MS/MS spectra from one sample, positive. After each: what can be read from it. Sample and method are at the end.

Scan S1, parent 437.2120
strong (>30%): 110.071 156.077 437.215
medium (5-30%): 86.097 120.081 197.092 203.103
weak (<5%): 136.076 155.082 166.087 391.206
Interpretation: Fragments with one fitting formula: 156.077 C6H10N3O2+, 120.081 C8H10N+, 110.071 C5H8N3+, 86.097 C5H12N+. Possible markers: 110.071 (histidine immonium), 86.097 (leucine or isoleucine immonium). Formula: undetermined. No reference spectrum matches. RT = 0.6 min

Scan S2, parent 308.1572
strong (>30%): 211.105 [C8H16N2NaO3+ (C5H7NO lost)] 308.157 [C13H23N3NaO4+ (precursor)]
medium (5-30%): 84.081 [C5H10N+] 86.097 [C5H12N+] 129.103 [C6H13N2O+] 138.053 [C5H9NNaO2+] 195.113 [C10H15N2O2+]
weak (<5%): 84.044 [C4H6NO+] 110.071 [C5H8N3+] 167.118 [C9H15N2O+] 285.076
Interpretation: Likely formula C13H23N3O4 ([M+Na]+, ion C13H23N3NaO4+). RT = 0.7 min.
Structure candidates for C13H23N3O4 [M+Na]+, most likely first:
- 0.49 Ala-Val-Pro, CC(N)C(=O)NC(C(=O)N1CCCC1C(=O)O)C(C)C
- 0.51 other

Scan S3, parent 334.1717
strong (>30%): 138.053 [C5H9NNaO2+] 237.121 [C10H18N2NaO3+ (C5H7NO lost)] 334.174 [C15H25N3NaO4+ (precursor)]
medium (5-30%): 84.081 [C5H10N+] 86.097 [C5H12N+] 129.102 [C6H13N2O+] 132.102 [C6H14NO2+] 157.061 [C6H9N2O3+] 175.072 [C6H11N2O4+] 203.067 [C8H10N3NaO2+•]
weak (<5%): 85.084 115.050 [C4H7N2O2+] 130.086 [C6H12NO2+] 136.076 [C8H10NO+] 140.068 [C5H11NNaO2+] 150.053 [C6H9NNaO2+] 187.144 [C9H19N2O2+] 201.123 [C9H17N2O3+] 247.129 316.187
Interpretation: Tentative composition C15H25N3NaO4+. RT = 0.9 min

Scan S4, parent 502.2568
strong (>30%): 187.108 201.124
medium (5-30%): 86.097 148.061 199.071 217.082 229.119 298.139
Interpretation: Fragments with one fitting formula: 148.061 C5H10NO4+, 86.097 C5H12N+. Formula: undetermined. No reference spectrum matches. RT = 1.0 min

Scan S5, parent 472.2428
strong (>30%): 84.045 [C4H6NO+] 102.055 [C4H8NO2+] 180.113 [C9H14N3O+] 181.097 [C9H13N2O2+] 183.113 [C9H15N2O2+] 208.108 [C10H14N3O2+] 209.092 [C10H13N2O3+] 211.108 [C10H15N2O3+] 229.119 [C10H17N2O4+] 338.134 [C15H20N3O6+] 454.230 [C20H32N5O7+ (H2O lost)]
medium (5-30%): 83.061 [C4H7N2+] 118.086 [C5H12NO2+] 129.102 [C6H13N2O+] 133.061 [C4H9N2O3+] 169.097 [C8H13N2O2+] 215.139 [C10H19N2O3+] 227.102 [C10H15N2O4+] 247.129 [C10H19N2O5+] 355.161 [C15H23N4O6+] 409.210 [C19H29N4O6+ (CH5NO2 lost)] 472.237 [C20H34N5O8+ (precursor)]
Interpretation: Likely formula C20H33N5O8 ([M+H]+, ion C20H34N5O8+). RT = 1.0 min.
Structure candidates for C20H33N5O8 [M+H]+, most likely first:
- 0.13 CC(C)C(NC(=O)C(CCC(=O)O)NC(=O)C1CCCN1C(=O)C(N)CCC(N)=O)C(=O)O (in silico)
- 0.03 CC(C)C(NC(=O)C(CCC(=O)O)NC(=O)C(CCC(N)=O)NC(=O)C1CCCN1)C(=O)O (in silico)
- 0.84 other

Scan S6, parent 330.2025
strong (>30%): 86.097 [C5H12N+] 116.071 [C5H10NO2+] 217.119 [C9H17N2O4+]
medium (5-30%): 142.123 [C8H16NO+] 183.149 [C10H19N2O+] 187.108 [C8H15N2O3+] 187.144 [C9H19N2O2+] 199.108 [C9H15N2O3+] 211.144 [C11H19N2O2+] 215.139 [C10H19N2O3+] 261.056 330.204 [C15H28N3O5+ (precursor)]
weak (<5%): 312.192 [C15H26N3O4+ (H2O lost)]
Interpretation: [M+H]+ of C15H27N3O5; a weak lead is Ile-Thr-Pro, CCC(C)C(N)C(=O)NC(C(=O)N1CCCC1C(=O)O)C(C)O or something close to it. Class: Carboxylic acids and derivatives. RT = 1.1 min.
Structure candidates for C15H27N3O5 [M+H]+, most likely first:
- 0.25 Ile-Thr-Pro, CCC(C)C(N)C(=O)NC(C(=O)N1CCCC1C(=O)O)C(C)O
- 0.13 Leu-Thr-Pro, CC(C)CC(N)C(=O)NC(C(=O)N1CCCC1C(=O)O)C(C)O
- 0.62 other

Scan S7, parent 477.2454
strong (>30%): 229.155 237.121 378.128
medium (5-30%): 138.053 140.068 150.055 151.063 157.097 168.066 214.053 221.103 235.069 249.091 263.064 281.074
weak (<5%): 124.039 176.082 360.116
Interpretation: Fragments with one fitting formula: 168.066 C8H10NO3+, 157.097 C7H13N2O2+. Formula: undetermined. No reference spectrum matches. RT = 1.6 min

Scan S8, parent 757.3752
strong (>30%): 157.097 [C7H13N2O2+] 185.092 [C8H13N2O3+] 227.103 [C10H15N2O4+] 411.188 524.272 757.378 [C32H53N8O13+ (precursor)]
medium (5-30%): 86.097 [C5H12N+] 102.055 [C4H8NO2+] 167.082 [C8H11N2O2+] 195.113 [C10H15N2O2+] 199.108 [C9H15N2O3+] 216.098 [C8H14N3O4+] 264.134 [C13H18N3O3+] 282.145 [C13H20N3O4+] 324.156 [C15H22N3O5+] 340.189 [C17H22N7O+] 496.276 573.291 638.318 670.337 739.362 [C32H51N8O12+ (H2O lost)]
weak (<5%): 437.238 [C20H37O10+]
Interpretation: Likely formula C32H52N8O13 ([M+H]+, ion C32H53N8O13+). RT = 1.8 min

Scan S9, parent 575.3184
strong (>30%): 575.318 [C26H44N6NaO7+ (precursor)]
medium (5-30%): 120.081 [C8H10N+] 217.134 [C13H17N2O+] 226.119 [C10H16N3O3+] 245.129 [C14H17N2O2+] 304.199 331.161 [C13H23N4O6+] 350.205 428.214 447.258 530.295 [C25H41N5NaO6+ (CH3NO lost)] 558.290 [C26H41N5NaO7+ (NH3 lost)]
weak (<5%): 86.097 [C5H12N+] 98.060 [C5H8NO+] 115.087 [C5H11N2O+] 126.055 [C6H8NO2+] 138.053 [C5H9NNaO2+] 216.099 [C8H14N3O4+] 251.136 266.112 [C10H17N3NaO4+] 332.194 429.249
Interpretation: Likely formula C26H44N6O7 ([M+Na]+, ion C26H44N6NaO7+). RT = 2.0 min.
Structure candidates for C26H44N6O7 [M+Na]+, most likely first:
- 0.21 CC(C)CC(N)C(=O)N1CCCC1C(=O)NC(C(=O)N1CCCC1C(=O)NC(CCC(N)=O)C(=O)O)C(C)C
- 0.03 CCC(C)C(N)C(=O)N1CCCC1C(=O)NC(C(=O)N1CCCC1C(=O)NC(CCC(N)=O)C(=O)O)C(C)C (in silico)
- 0.76 other

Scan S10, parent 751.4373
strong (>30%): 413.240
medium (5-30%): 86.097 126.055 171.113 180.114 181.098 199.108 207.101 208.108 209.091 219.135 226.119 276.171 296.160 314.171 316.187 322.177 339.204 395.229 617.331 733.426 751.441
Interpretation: Losses from the precursor: H2O to 733.426. Fragments with one fitting formula: 171.113 C8H15N2O2+, 126.055 C6H8NO2+, 86.097 C5H12N+. Possible markers: 86.097 (leucine or isoleucine immonium). Formula: undetermined. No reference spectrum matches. RT = 2.3 min

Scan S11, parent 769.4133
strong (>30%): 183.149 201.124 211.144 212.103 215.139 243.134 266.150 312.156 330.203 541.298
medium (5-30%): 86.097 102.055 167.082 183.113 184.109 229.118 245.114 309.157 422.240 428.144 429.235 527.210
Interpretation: Fragments with one fitting formula: 167.082 C8H11N2O2+, 102.055 C4H8NO2+, 86.097 C5H12N+. Possible markers: 86.097 (leucine or isoleucine immonium). Formula: undetermined. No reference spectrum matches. RT = 2.4 min

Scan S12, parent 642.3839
strong (>30%): 86.097 [C5H12N+] 143.118 [C7H15N2O+] 215.139 [C10H19N2O3+] 410.240 428.250 [C19H34N5O6+]
medium (5-30%): 131.081 [C5H11N2O2+] 159.076 [C6H11N2O3+] 171.113 [C8H15N2O2+] 173.128 [C8H17N2O2+] 197.166 [C11H21N2O+] 225.161 [C12H21N2O2+] 228.134 [C10H18N3O3+] 229.156 [C11H21N2O3+] 240.135 [C11H18N3O3+] 254.150 [C12H20N3O3+] 297.158 311.172 [C14H23N4O4+] 314.209 315.167 [C13H23N4O5+] 365.218 382.245 400.255
Interpretation: Tentative composition C29H52N7O9+. RT = 2.4 min

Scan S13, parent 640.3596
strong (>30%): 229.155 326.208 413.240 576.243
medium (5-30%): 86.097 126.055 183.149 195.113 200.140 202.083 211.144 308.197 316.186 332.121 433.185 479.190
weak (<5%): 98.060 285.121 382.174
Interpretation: Fragments with one fitting formula: 126.055 C6H8NO2+, 86.097 C5H12N+. Formula: undetermined. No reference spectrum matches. RT = 2.5 min

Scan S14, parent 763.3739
strong (>30%): 746.346 763.374 [C36H52N8NaO9+ (precursor)]
medium (5-30%): 297.318 439.195 506.274 649.334 656.657 674.362 [C34H49N7NaO6+ (C2H3NO3 lost)]
weak (<5%): 552.670
Interpretation: Likely formula C36H52N8O9 ([M+Na]+, ion C36H52N8NaO9+). RT = 2.5 min.
Structure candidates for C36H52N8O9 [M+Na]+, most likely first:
- 0.30 CCC(C)C(NC(=O)C1CCCN1C(=O)CNC(=O)C1CCCN1C(=O)C(N)Cc1ccccc1)C(=O)N1CCCC1C(=O)NC(CC(N)=O)C(=O)O
- 0.70 other

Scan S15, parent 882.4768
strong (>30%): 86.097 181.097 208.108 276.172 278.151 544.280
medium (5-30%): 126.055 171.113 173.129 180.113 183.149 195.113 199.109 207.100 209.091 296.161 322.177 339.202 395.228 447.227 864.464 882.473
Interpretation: Losses from the precursor: H2O to 864.464. Fragments with one fitting formula: 173.129 C8H17N2O2+, 171.113 C8H15N2O2+, 126.055 C6H8NO2+, 86.097 C5H12N+. Possible markers: 86.097 (leucine or isoleucine immonium). Formula: undetermined. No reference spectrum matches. RT = 2.5 min

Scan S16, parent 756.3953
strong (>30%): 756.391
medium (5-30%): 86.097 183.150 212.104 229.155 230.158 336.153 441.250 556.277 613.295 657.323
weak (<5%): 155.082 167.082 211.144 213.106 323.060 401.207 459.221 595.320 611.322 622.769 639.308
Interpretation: Fragments with one fitting formula: 167.082 C8H11N2O2+, 155.082 C7H11N2O2+, 86.097 C5H12N+. Possible markers: 86.097 (leucine or isoleucine immonium). Formula: undetermined. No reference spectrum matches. RT = 2.6 min

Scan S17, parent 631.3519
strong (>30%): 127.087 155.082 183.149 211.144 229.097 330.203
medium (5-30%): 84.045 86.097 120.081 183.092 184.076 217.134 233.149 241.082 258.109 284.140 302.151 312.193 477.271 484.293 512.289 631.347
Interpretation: Fragments with one fitting formula: 155.082 C7H11N2O2+, 127.087 C6H11N2O+, 120.081 C8H10N+, 86.097 C5H12N+, 84.045 C4H6NO+. Possible markers: 120.081 (phenylalanine immonium). Formula: undetermined. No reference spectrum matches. RT = 2.6 min

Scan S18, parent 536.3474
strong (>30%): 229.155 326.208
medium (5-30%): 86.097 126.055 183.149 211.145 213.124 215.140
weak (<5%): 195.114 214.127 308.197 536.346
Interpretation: Fragments with one fitting formula: 126.055 C6H8NO2+, 86.097 C5H12N+. Formula: undetermined. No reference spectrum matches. RT = 2.6 min

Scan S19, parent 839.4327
strong (>30%): 155.081 [C7H11N2O2+] 183.149 [C10H19N2O+] 231.098 [C9H15N2O5+] 252.134 [C12H18N3O3+] 337.224 365.219 595.311
medium (5-30%): 114.092 [C6H12NO+] 120.081 [C8H10N+] 127.087 [C6H11N2O+] 184.151 211.146 217.133 [C13H17N2O+] 229.154 [C11H21N2O3+] 230.113 [C9H16N3O4+] 240.171 [C12H22N3O2+] 245.129 [C14H17N2O2+] 338.228 441.235 609.342 839.431 [C41H59N8O11+ (precursor)]
weak (<5%): 192.774
Interpretation: Tentative composition C41H59N8O11+. RT = 2.7 min.
Structure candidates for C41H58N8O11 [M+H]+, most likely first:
- 0.13 CCC(C)C(NC(=O)C1CCCN1C(=O)CNC(=O)C1CCCN1C(=O)C(Cc1ccccc1)NC(=O)C1CCCN1)C(=O)N1CCCC1C(=O)NC(CC(=O)O)C(=O)O (in silico)
- 0.87 other

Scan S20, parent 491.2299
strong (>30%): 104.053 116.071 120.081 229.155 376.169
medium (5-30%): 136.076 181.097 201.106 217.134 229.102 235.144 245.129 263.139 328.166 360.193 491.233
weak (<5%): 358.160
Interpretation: Fragments with one fitting formula: 136.076 C8H10NO+, 120.081 C8H10N+, 116.071 C5H10NO2+. Possible markers: 136.076 (tyrosine immonium), 120.081 (phenylalanine immonium). Formula: undetermined. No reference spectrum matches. RT = 2.7 min

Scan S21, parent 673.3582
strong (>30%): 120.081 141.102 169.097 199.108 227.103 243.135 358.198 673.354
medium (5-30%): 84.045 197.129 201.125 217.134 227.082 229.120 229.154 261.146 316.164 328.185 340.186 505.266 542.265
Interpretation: Fragments with one fitting formula: 169.097 C8H13N2O2+, 141.102 C7H13N2O+, 120.081 C8H10N+, 84.045 C4H6NO+. Possible markers: 120.081 (phenylalanine immonium). Formula: undetermined. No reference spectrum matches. RT = 2.9 min

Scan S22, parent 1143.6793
strong (>30%): 169.134 [C9H17N2O+] 197.129 [C10H17N2O2+] 376.223 473.276 572.345
medium (5-30%): 98.060 [C5H8NO+] 120.081 [C8H10N+] 126.055 [C6H8NO2+] 217.134 [C13H17N2O+] 245.129 [C14H17N2O2+] 279.171 [C15H23N2O3+] 360.191 [C19H26N3O4+] 441.250
weak (<5%): 342.181 [C19H24N3O3+]
Interpretation: Ion formula C60H91N10O12+; adduct and structure open. RT = 3.0 min

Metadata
Organism or sample type: Bacillus subtilis
Mass spectrometer: Q Exactive
Study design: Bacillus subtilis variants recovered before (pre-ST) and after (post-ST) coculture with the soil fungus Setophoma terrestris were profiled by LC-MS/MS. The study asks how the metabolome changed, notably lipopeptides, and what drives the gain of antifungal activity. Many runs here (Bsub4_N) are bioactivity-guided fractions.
Title: Bacillus-Fungus interaction IV
Tags: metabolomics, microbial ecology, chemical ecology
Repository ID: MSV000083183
